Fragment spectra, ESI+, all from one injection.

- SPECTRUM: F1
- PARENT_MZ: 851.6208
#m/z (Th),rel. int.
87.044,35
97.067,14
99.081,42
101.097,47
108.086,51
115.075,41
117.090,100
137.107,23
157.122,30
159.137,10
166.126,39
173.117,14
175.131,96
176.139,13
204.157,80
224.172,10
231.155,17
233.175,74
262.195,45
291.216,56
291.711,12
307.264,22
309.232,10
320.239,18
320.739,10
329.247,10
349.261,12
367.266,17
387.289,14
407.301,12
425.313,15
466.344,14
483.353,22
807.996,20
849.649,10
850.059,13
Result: Fragments with one fitting formula: 173.117 C9H17O3+, 159.137 C9H19O2+, 157.122 C9H17O2+, 137.107 C8H13N2+, 115.075 C6H11O2+, 99.081 C6H11O+, 87.044 C4H7O2+. Eluted at 9.1 min.

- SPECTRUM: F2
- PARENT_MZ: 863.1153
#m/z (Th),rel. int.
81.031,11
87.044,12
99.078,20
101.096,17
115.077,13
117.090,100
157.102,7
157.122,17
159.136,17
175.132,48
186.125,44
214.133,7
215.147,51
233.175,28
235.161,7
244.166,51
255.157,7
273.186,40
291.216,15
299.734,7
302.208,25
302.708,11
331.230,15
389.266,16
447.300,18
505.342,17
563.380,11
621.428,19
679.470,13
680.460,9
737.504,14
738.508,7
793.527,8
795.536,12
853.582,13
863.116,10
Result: Fragments with one fitting formula: 157.122 C9H17O2+, 101.096 C6H13O+, 87.044 C4H7O2+. Eluted at 9.1 min.

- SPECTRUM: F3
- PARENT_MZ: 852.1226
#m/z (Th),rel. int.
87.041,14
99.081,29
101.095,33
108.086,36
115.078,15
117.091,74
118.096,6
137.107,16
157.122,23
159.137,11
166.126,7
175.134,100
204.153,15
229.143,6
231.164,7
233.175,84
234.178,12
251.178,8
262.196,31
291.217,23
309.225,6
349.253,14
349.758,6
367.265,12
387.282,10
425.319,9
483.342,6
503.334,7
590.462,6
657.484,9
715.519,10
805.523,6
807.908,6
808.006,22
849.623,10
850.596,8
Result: Fragments with one fitting formula: 159.137 C9H19O2+, 157.122 C9H17O2+, 137.107 C8H13N2+. Eluted at 9.2 min.

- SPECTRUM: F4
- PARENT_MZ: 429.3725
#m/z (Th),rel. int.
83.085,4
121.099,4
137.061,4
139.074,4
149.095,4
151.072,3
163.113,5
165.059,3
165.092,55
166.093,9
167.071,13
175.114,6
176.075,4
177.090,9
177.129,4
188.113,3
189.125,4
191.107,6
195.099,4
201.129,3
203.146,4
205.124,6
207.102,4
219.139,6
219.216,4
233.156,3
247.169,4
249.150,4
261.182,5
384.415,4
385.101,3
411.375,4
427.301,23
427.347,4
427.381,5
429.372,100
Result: The ion is C29H49O2+. Eluted at 9.2 min.

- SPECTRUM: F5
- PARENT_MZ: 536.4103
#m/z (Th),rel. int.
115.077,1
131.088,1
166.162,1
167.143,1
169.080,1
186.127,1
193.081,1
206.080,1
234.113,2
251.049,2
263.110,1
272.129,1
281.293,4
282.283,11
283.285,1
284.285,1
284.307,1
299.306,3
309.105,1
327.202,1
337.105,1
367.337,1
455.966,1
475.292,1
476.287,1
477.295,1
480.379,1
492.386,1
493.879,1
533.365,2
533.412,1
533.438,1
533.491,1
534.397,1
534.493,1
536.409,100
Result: Best ion formula, uncertain: C35H54NO3+. A better scan would help confirm this. Eluted at 9.2 min.

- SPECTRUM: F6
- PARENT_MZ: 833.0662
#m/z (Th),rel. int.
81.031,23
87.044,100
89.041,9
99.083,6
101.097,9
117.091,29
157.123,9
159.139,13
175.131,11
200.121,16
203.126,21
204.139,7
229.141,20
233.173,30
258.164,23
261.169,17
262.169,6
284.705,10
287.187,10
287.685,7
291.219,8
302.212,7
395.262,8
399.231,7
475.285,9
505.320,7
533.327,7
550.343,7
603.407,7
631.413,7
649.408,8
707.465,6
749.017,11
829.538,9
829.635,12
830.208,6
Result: Fragments with one fitting formula: 117.091 C6H13O2+, 87.044 C4H7O2+. Eluted at 9.2 min.

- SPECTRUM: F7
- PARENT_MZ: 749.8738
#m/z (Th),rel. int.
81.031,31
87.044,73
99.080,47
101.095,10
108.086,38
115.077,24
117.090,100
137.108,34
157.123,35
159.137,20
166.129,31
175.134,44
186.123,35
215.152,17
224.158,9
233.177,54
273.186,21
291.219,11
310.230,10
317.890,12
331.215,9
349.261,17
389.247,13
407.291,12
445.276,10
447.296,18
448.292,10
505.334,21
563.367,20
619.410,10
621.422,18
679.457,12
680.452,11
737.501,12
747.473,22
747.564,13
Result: Fragments with one fitting formula: 117.090 C6H13O2+, 101.095 C6H13O+, 99.080 C6H11O+, 87.044 C4H7O2+. Eluted at 9.2 min.

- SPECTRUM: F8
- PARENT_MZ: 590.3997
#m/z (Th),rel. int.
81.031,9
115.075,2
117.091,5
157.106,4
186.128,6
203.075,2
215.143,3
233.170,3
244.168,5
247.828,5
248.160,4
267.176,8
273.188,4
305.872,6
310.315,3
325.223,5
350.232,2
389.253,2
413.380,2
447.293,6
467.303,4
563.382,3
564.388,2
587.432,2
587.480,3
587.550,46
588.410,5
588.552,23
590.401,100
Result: Fragments with one fitting formula: 117.091 C6H13O2+, 115.075 C6H11O2+. Eluted at 9.1 min.

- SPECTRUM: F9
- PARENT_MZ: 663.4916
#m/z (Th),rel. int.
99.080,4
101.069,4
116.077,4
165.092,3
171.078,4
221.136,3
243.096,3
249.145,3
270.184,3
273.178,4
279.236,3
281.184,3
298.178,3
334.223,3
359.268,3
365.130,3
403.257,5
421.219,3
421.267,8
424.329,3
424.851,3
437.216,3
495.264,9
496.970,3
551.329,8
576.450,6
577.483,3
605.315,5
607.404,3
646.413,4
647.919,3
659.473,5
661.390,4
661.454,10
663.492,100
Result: Best ion formula, uncertain: C36H68N2NaO7+. A better scan would help confirm this. Eluted at 9.2 min.

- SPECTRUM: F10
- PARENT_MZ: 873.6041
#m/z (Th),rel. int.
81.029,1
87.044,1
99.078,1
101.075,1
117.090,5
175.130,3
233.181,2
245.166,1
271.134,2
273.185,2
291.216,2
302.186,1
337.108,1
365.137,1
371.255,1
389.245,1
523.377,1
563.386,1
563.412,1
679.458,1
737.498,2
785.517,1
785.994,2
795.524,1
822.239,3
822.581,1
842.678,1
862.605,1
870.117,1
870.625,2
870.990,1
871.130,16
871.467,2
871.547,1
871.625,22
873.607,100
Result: Fragments with one fitting formula: 117.090 C6H13O2+, 87.044 C4H7O2+. Eluted at 9.1 min.

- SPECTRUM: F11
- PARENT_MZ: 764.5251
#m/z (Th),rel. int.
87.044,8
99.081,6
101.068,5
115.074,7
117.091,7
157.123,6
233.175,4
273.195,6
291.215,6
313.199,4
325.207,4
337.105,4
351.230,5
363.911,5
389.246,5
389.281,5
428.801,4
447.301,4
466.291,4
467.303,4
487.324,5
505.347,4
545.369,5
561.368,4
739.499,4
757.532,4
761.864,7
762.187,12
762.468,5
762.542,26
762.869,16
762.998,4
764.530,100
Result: Fragments with one fitting formula: 117.091 C6H13O2+, 99.081 C6H11O+, 87.044 C4H7O2+. Eluted at 9.1 min.

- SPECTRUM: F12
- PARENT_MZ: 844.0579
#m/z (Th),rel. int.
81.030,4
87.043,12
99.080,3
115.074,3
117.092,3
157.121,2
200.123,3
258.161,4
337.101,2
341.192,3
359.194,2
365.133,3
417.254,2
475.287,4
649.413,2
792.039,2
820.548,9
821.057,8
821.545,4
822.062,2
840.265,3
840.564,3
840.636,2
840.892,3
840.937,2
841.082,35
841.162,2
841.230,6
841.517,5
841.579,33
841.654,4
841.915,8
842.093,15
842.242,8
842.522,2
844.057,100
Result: Fragments with one fitting formula: 99.080 C6H11O+, 87.043 C4H7O2+. Eluted at 9.2 min.

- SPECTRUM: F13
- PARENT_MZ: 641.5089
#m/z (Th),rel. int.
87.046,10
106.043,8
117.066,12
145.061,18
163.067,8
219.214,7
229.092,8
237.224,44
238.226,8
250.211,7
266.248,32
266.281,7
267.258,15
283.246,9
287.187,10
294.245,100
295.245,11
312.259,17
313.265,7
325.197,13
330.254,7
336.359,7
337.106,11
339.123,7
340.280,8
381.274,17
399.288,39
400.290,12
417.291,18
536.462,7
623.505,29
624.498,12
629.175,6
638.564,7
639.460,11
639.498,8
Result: The ion is C36H69N2O7+. A better scan would help confirm this. Eluted at 9.2 min.

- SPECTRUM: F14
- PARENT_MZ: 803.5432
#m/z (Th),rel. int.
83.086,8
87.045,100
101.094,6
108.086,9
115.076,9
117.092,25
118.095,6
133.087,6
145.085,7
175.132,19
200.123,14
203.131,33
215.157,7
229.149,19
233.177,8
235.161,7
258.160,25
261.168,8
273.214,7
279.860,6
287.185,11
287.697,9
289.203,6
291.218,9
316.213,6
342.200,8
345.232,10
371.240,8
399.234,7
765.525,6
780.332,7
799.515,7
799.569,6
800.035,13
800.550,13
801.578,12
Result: Best ion formula, uncertain: C48H76NaO8+. Eluted at 9.0 min.

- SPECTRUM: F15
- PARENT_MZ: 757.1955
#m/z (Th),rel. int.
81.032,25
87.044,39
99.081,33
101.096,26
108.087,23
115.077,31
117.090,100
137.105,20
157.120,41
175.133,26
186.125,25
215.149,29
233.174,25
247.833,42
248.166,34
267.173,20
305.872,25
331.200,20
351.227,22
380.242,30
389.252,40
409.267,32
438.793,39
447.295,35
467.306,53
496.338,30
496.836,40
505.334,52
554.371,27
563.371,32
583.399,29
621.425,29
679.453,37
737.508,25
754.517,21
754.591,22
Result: Fragments with one fitting formula: 101.096 C6H13O+, 99.081 C6H11O+, 87.044 C4H7O2+. Eluted at 9.2 min.

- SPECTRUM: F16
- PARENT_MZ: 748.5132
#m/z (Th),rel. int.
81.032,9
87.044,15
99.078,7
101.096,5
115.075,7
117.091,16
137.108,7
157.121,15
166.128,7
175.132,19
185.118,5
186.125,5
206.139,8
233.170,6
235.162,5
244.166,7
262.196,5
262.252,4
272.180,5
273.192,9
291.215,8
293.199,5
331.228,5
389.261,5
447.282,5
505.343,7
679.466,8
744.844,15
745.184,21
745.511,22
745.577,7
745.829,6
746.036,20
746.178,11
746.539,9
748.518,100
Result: Fragments with one fitting formula: 137.108 C8H13N2+, 117.091 C6H13O2+, 115.075 C6H11O2+, 101.096 C6H13O+, 87.044 C4H7O2+. Eluted at 9.1 min.

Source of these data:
Source: Homo sapiens
MS platform: maXis
Study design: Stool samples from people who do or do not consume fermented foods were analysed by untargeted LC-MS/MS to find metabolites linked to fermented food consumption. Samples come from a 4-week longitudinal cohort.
Material: feces
Dataset: Danone fermentation study
